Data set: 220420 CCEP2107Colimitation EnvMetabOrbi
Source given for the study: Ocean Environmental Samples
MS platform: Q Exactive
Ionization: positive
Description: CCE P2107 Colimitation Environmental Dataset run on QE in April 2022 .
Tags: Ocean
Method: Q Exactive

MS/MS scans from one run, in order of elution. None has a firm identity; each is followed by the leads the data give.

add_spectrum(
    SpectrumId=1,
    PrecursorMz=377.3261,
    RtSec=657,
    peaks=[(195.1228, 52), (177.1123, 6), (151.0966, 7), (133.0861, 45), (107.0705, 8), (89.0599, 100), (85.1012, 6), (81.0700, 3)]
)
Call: Tentatively 2-[2-[2-(2-tridecoxyethoxy)ethoxy]ethoxy]ethanol, CCCCCCCCCCCCCOCCOCCOCCOCCO or a related isomer (C21H44O5, [M+H]+). Class: Organooxygen compounds. Confidence 0.62.
Possible structures for C21H44O5 [M+H]+ (probability): 2-[2-[2-(2-tridecoxyethoxy)ethoxy]ethoxy]ethanol, CCCCCCCCCCCCCOCCOCCOCCOCCO (62%); other (38%)
Annotated peaks: 85.1012: C6H13+; 107.0705: C4H11O3+; 151.0966: C6H15O4+; 195.1228: C8H19O5+ loss of C13H26

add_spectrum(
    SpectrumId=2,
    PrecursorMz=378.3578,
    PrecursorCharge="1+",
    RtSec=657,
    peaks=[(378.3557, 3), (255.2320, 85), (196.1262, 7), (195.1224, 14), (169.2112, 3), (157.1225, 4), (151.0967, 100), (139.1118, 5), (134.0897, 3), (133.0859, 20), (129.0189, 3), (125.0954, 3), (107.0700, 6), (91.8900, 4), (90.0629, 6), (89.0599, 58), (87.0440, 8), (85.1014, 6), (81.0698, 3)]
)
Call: Tentatively 2-[2-(2-pentadecoxyethoxy)ethoxy]ethanol, CCCCCCCCCCCCCCCOCCOCCOCCO or a related isomer (C21H44O4, [M+NH4]+). Class: Organooxygen compounds. Confidence 0.51.
Possible structures for C21H44O4 [M+NH4]+ (probability): 2-[2-(2-pentadecoxyethoxy)ethoxy]ethanol, CCCCCCCCCCCCCCCOCCOCCOCCO (51%); other (49%)
Annotated peaks: 85.1014: C6H13+; 87.0440: C4H7O2+; 107.0700: C4H11O3+; 139.1118: C9H15O+; 151.0967: C6H15O4+; 157.1225: C9H17O2+; 378.3557: C21H48NO4+ precursor

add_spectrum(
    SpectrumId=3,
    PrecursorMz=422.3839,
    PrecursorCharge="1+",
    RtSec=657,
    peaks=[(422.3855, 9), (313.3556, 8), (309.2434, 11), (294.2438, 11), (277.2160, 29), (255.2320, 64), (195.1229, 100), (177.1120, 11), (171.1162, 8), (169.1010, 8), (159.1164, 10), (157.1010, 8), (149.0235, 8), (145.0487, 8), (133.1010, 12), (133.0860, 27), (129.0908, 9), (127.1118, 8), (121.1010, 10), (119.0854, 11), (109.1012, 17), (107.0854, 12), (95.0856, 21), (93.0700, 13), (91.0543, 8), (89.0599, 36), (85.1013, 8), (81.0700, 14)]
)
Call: C23H52NO5+; most likely C23H48O5 as [M+NH4]+. No structure assigned. Confidence 0.80.
Possible structures for C23H48O5 [M+NH4]+ (probability): 2-[2-[2-(2-pentadecoxyethoxy)ethoxy]ethoxy]ethanol, CCCCCCCCCCCCCCCOCCOCCOCCOCCO (52%); CC(C)CCCC(C)CCCC(C)CCOCCOCCOCCOCCO (5%); other (43%)
Annotated peaks: 81.0700: C6H9+; 85.1013: C6H13+; 91.0543: C7H7+; 93.0700: C7H9+; 95.0856: C7H11+; 107.0854: C8H11+; 109.1012: C8H13+; 119.0854: C9H11+; 121.1010: C9H13+; 127.1118: C8H15O+; 129.0908: C7H13O2+; 133.1010: C10H13+; 159.1164: C12H15+; 195.1229: C8H19O5+; 422.3855: C23H52NO5+ precursor

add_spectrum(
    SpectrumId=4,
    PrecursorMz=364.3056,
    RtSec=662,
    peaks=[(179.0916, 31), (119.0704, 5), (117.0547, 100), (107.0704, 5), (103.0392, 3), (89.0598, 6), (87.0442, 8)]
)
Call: Tentatively methyl 2-[2-(2-dodecoxyethoxy)ethoxy]acetate, CCCCCCCCCCCCOCCOCCOCC(=O)OC or a related isomer (C19H38O5, [M+NH4]+). Confidence 0.55.
Possible structures for C19H38O5 [M+NH4]+ (probability): methyl 2-[2-(2-dodecoxyethoxy)ethoxy]acetate, CCCCCCCCCCCCOCCOCCOCC(=O)OC (55%); other (45%)
Annotated peaks: 87.0442: C4H7O2+; 107.0704: C4H11O3+; 117.0547: C5H9O3+; 119.0704: C5H11O3+; 179.0916: C7H15O5+ loss of C12H27N

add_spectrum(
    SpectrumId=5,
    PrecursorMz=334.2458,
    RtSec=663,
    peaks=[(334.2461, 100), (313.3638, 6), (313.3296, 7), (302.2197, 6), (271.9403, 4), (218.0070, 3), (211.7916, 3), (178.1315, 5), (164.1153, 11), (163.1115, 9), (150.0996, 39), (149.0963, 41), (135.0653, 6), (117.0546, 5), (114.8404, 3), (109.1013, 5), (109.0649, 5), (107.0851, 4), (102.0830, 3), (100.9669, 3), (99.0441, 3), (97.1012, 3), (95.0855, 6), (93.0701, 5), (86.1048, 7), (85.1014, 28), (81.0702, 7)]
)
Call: Best ion formula, uncertain: C21H33O3+. The selected precursor is its M+1 isotope peak. Confidence 0.84.

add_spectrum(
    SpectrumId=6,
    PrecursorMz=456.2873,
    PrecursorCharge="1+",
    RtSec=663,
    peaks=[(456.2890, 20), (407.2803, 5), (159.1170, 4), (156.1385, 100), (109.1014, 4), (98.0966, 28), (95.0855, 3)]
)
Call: Tentative formulas, best first: C24H43NO5P+, score 0.36. By mass alone: 156.1385 C9H18NO+, 98.0966 C6H12N+.

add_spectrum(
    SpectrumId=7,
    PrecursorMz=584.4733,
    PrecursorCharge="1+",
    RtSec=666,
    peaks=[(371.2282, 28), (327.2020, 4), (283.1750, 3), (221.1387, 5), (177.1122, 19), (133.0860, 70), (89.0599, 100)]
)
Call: Tentatively CCCCCCCCCCCCCCOCCOCCOCCOCCOCCOCCOCCOCCO or a related isomer (C30H62O9, [M+NH4]+). Confidence 0.60.
Possible structures for C30H62O9 [M+NH4]+ (probability): CCCCCCCCCCCCCCOCCOCCOCCOCCOCCOCCOCCOCCO (60%); other (40%)
Annotated peaks: 89.0599: C4H9O2+; 133.0860: C6H13O3+; 177.1122: C8H17O4+; 221.1387: C10H21O5+; 327.2020: C14H31O8+; 371.2282: C16H35O9+

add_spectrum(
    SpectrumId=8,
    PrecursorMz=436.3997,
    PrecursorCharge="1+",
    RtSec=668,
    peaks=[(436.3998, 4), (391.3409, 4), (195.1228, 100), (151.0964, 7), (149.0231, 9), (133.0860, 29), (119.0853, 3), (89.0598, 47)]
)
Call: Tentatively 2-[2-[2-(2-hexadecoxyethoxy)ethoxy]ethoxy]ethanol, CCCCCCCCCCCCCCCCOCCOCCOCCOCCO or a related isomer (C24H50O5, [M+NH4]+). Confidence 0.51.
Possible structures for C24H50O5 [M+NH4]+ (probability): 2-[2-[2-(2-hexadecoxyethoxy)ethoxy]ethoxy]ethanol, CCCCCCCCCCCCCCCCOCCOCCOCCOCCO (51%); other (49%)
Annotated peaks: 151.0964: C6H15O4+; 195.1228: C8H19O5+; 436.3998: C24H54NO5+ precursor

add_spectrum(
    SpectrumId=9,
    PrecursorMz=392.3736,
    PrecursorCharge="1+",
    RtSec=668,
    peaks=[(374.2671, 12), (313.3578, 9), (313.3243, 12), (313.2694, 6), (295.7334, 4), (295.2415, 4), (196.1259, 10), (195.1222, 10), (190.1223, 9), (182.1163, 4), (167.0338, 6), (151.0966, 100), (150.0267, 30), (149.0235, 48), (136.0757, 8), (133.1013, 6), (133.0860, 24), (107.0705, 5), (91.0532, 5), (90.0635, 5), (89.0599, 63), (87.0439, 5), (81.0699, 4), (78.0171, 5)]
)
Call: Likely 2-[2-(2-hexadecoxyethoxy)ethoxy]ethanol, CCCCCCCCCCCCCCCCOCCOCCOCCO or a close isomer (C22H46O4, [M+NH4]+). Confidence 0.70.
Possible structures for C22H46O4 [M+NH4]+ (probability): 2-[2-(2-hexadecoxyethoxy)ethoxy]ethanol, CCCCCCCCCCCCCCCCOCCOCCOCCO (70%); other (30%)
Annotated peaks: 87.0439: C4H7O2+; 107.0705: C4H11O3+; 133.1013: C10H13+; 151.0966: C6H15O4+

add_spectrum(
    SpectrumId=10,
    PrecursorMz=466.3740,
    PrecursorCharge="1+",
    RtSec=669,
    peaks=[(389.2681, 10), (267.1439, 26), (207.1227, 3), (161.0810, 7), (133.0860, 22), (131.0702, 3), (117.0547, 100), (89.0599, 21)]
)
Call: Tentatively CCCCCCCCCCCCCOCCOCCOCCOCCOCC(=O)OC or a related isomer (C24H48O7, [M+NH4]+). Confidence 0.61.
Possible structures for C24H48O7 [M+NH4]+ (probability): CCCCCCCCCCCCCOCCOCCOCCOCCOCC(=O)OC (61%); other (39%)
Annotated peaks: 117.0547: C5H9O3+; 161.0810: C7H13O4+; 267.1439: C11H23O7+ loss of C13H29N

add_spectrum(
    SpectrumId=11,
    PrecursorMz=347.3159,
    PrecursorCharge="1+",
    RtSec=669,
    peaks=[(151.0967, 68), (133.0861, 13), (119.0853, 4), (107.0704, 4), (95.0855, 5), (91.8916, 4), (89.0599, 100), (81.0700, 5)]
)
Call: Likely 2-[2-(2-tetradecoxyethoxy)ethoxy]ethanol, CCCCCCCCCCCCCCOCCOCCOCCO or a close isomer (C20H42O4, [M+H]+). Class: Organooxygen compounds. Confidence 0.74.
Possible structures for C20H42O4 [M+H]+ (probability): 2-[2-(2-tetradecoxyethoxy)ethoxy]ethanol, CCCCCCCCCCCCCCOCCOCCOCCO (74%); other (26%)
Annotated peaks: 81.0700: C6H9+; 95.0855: C7H11+; 107.0704: C4H11O3+; 151.0967: C6H15O4+ loss of C14H28

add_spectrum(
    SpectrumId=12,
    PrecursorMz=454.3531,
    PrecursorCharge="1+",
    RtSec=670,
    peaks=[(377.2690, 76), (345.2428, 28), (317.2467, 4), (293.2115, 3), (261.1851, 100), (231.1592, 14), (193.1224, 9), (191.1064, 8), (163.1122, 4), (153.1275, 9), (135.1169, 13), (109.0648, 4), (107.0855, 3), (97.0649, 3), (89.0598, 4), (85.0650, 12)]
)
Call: Best ion formula, uncertain: C26H48NO5+. Another ion of the same compound would help confirm this. Much of the strong signal is not assigned to this ion.

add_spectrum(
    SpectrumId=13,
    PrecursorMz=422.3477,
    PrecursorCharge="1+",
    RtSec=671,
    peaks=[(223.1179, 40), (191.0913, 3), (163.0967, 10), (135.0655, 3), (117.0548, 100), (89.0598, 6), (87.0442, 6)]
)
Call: Tentatively methyl 2-[2-[2-(2-tridecoxyethoxy)ethoxy]ethoxy]acetate, CCCCCCCCCCCCCOCCOCCOCCOCC(=O)OC or a related isomer (C22H44O6, [M+NH4]+). Class: Carboxylic acids and derivatives. Confidence 0.62.
Possible structures for C22H44O6 [M+NH4]+ (probability): methyl 2-[2-[2-(2-tridecoxyethoxy)ethoxy]ethoxy]acetate, CCCCCCCCCCCCCOCCOCCOCCOCC(=O)OC (62%); other (38%)
Annotated peaks: 87.0442: C4H7O2+; 117.0548: C5H9O3+; 163.0967: C7H15O4+; 223.1179: C9H19O6+ loss of C13H29N

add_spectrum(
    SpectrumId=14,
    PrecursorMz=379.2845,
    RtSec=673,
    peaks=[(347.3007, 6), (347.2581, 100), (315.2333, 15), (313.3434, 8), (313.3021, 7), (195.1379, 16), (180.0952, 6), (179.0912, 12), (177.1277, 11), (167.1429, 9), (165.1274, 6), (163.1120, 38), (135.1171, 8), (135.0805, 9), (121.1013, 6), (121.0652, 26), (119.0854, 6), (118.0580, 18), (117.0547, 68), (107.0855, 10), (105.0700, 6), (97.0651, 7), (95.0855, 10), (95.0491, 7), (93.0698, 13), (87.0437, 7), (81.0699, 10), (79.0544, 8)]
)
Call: Best ion formula, uncertain: C23H39O4+. Confidence 0.65.
Possible structures for C23H38O4 [M+H]+ (probability): COCC12CCC3(CC1CCC1C4CCC(OC)C4(C)CCC12)OCCO3 (5%); COC1(OC)CCC2(C)C(CCC3C2CCC2(C)C(OC(C)=O)CCC32)C1 (5%); other (90%)
Annotated peaks: 79.0544: C6H7+; 81.0699: C6H9+; 87.0437: C4H7O2+; 93.0698: C7H9+; 95.0491: C6H7O+; 95.0855: C7H11+; 97.0651: C6H9O+; 105.0700: C8H9+; 107.0855: C8H11+; 117.0547: C5H9O3+; 119.0854: C9H11+; 121.0652: C8H9O+; 121.1013: C9H13+; 135.0805: C9H11O+; 135.1171: C10H15+; 163.1120: C11H15O+; 165.1274: C11H17O+; 167.1429: C11H19O+; 177.1277: C12H17O+; 195.1379: C12H19O2+ loss of C11H20O2; 347.2581: C22H35O3+ loss of CH4O

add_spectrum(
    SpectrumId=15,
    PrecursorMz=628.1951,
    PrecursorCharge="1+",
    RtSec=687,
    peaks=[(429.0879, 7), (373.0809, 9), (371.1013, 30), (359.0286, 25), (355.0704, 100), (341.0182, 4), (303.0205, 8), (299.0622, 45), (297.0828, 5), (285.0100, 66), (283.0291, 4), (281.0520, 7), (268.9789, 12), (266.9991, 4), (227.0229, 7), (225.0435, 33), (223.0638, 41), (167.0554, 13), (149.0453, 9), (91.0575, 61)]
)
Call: Reads as siloxane background ion. Confidence 0.95.

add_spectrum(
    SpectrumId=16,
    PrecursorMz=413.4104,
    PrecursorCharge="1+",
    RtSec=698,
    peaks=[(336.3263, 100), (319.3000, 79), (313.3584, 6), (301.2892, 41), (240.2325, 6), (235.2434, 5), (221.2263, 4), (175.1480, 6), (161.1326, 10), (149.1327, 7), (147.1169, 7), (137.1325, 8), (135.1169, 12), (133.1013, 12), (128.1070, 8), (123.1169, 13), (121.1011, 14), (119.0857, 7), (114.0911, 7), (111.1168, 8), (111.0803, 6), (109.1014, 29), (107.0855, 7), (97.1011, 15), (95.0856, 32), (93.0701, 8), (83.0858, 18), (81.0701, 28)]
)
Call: Tentative formulas, best first: C25H53N2O2+, score 0.36. By mass alone: 161.1326 C12H17+, 149.1327 C11H17+, 147.1169 C11H15+, 137.1325 C10H17+, 135.1169 C10H15+, 133.1013 C10H13+, 128.1070 C7H14NO+, 123.1169 C9H15+, 121.1011 C9H13+, 119.0857 C9H11+, 114.0911 C6H12NO+, 111.1168 C8H15+, 111.0803 C7H11O+, 109.1014 C8H13+, 107.0855 C8H11+, 97.1011 C7H13+, 95.0856 C7H11+, 93.0701 C7H9+, 83.0858 C6H11+, 81.0701 C6H9+.

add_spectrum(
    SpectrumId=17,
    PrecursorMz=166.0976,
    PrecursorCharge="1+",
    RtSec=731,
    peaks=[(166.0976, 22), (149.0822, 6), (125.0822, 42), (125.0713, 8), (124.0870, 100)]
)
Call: C8H12N3O+; most likely C8H11N3O as [M+H]+. No structure assigned. Confidence 0.88.
Possible structures for C8H11N3O [M+H]+ (probability): N-(2,5-dimethylpyrimidin-4-yl)acetamide, CC(=O)Nc1nc(C)ncc1C (in silico) (9%); CC(=O)Nc1cnc(C)nc1C (in silico) (4%); CC(=O)Nc1nc(C)cnc1C (in silico) (4%); other (83%)
Annotated peaks: 124.0870: C6H10N3+ loss of C2H2O; 125.0713: C6H9N2O+ loss of C2H3N; 166.0976: C8H12N3O+ precursor

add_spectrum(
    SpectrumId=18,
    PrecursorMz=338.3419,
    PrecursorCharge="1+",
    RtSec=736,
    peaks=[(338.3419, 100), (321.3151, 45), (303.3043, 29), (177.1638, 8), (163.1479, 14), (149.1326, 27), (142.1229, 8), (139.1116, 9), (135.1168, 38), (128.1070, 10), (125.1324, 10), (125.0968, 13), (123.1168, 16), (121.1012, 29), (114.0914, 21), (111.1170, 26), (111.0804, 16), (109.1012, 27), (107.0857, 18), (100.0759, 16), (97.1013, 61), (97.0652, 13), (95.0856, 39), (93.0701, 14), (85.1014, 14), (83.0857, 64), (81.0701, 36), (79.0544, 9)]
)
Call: C22H44NO+; most likely C22H43NO as [M+H]+. No structure assigned. Confidence 0.98.
Annotated peaks: 79.0544: C6H7+; 81.0701: C6H9+; 83.0857: C6H11+; 85.1014: C6H13+; 93.0701: C7H9+; 95.0856: C7H11+; 97.0652: C6H9O+; 97.1013: C7H13+; 100.0759: C5H10NO+; 107.0857: C8H11+; 109.1012: C8H13+; 111.0804: C7H11O+; 111.1170: C8H15+; 114.0914: C6H12NO+; 121.1012: C9H13+; 123.1168: C9H15+; 125.0968: C8H13O+; 125.1324: C9H17+; 128.1070: C7H14NO+; 135.1168: C10H15+; 139.1116: C9H15O+ loss of C13H29N; 142.1229: C8H16NO+ loss of C14H28; 149.1326: C11H17+ loss of C11H27NO; 163.1479: C12H19+ loss of C10H25NO; 177.1638: C13H21+ loss of C9H23NO; 303.3043: C22H39+ loss of H2O + NH3; 321.3151: C22H41O+ loss of NH3; 338.3419: C22H44NO+ precursor

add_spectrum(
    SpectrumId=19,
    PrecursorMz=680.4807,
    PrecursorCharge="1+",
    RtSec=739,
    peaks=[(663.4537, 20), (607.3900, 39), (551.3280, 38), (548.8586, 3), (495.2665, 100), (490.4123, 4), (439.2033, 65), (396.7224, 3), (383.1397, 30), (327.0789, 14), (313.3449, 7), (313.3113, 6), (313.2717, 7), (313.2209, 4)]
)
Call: Likely Tris(2,4-di-tert-butylphenyl)phosphate, CC(C)(C)c1ccc(OP(=O)(Oc2ccc(C(C)(C)C)cc2C(C)(C)C)Oc2ccc(C(C)(C)C)cc2C(C)(C)C)c(C(C)(C)C)c1 (C42H63O4P, [M+NH4]+). Confidence 0.83.
Possible structures for C42H63O4P [M+NH4]+ (probability): Tris(2,4-di-tert-butylphenyl)phosphate, CC(C)(C)c1ccc(OP(=O)(Oc2ccc(C(C)(C)C)cc2C(C)(C)C)Oc2ccc(C(C)(C)C)cc2C(C)(C)C)c(C(C)(C)C)c1 (83%); other (17%)
Annotated peaks: 327.0789: C18H16O4P+; 439.2033: C26H32O4P+; 495.2665: C30H40O4P+ loss of C12H27N; 551.3280: C34H48O4P+ loss of C8H19N; 607.3900: C38H56O4P+ loss of C4H11N; 663.4537: C42H64O4P+ loss of NH3
